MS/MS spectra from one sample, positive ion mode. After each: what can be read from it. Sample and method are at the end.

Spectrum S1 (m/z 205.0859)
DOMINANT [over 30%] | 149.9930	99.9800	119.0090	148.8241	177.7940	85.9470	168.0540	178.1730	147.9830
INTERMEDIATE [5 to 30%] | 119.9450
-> Tentative composition C12H13O3+. Some main peaks are unassigned, so the spectrum may be mixed. Elutes at 3595 s.

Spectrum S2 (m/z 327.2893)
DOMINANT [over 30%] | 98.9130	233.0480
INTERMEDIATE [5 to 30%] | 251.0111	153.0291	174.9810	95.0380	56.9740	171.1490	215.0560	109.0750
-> Unknown. Elutes at 3596 s.

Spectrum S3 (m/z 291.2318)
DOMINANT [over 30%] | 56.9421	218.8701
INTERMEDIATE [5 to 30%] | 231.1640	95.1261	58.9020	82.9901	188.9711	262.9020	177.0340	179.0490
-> Tentative composition C19H31O2+. Some main peaks are unassigned, so the spectrum may be mixed. Elutes at 3596 s.

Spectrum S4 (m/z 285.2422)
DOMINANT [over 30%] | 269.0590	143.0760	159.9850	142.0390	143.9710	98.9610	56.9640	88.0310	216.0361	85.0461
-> Tentative composition C17H33O3+. Some main peaks are unassigned, so the spectrum may be mixed. Elutes at 3598 s.

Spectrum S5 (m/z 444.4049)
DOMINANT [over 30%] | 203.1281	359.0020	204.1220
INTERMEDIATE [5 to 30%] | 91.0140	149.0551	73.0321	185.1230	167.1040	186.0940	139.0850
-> Tentative composition C26H54NO4+. Some main peaks are unassigned, so the spectrum may be mixed. Elutes at 3598 s.

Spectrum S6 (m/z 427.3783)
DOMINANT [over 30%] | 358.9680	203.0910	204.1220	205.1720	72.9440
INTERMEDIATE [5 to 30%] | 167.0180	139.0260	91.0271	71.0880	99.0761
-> Composition C26H51O4+; not identified further. A better scan would help confirm this. Some main peaks are unassigned, so the spectrum may be mixed. Elutes at 3598 s.

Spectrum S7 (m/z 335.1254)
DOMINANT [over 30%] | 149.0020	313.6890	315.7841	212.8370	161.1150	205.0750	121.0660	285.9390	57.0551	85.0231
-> No annotation. Elutes at 3598 s.

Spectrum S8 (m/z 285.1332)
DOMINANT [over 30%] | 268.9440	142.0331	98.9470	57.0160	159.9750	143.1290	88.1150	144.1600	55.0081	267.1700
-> No annotation. Elutes at 3598 s.

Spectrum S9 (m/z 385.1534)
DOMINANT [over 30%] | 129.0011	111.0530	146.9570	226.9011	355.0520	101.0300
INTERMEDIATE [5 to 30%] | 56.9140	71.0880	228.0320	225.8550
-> Not annotated. Elutes at 3599 s.

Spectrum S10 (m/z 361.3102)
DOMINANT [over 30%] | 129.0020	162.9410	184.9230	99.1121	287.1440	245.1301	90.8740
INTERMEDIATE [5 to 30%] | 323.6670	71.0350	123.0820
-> Unassigned. Elutes at 3599 s.

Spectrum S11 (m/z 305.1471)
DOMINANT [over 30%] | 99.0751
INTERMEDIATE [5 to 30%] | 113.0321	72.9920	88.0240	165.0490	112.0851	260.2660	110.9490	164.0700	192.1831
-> Tentative composition C14H22N2NaO4+. A better scan would help confirm this. Elutes at 3600 s.

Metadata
Source: Homo sapiens
Acquired on: Orbitrap Eclipse
Run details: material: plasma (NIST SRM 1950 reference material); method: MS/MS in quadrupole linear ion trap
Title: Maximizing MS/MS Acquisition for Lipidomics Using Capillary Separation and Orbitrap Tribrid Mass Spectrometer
Tags: lipidomics, nanoLC, tribrid instrument
Accession: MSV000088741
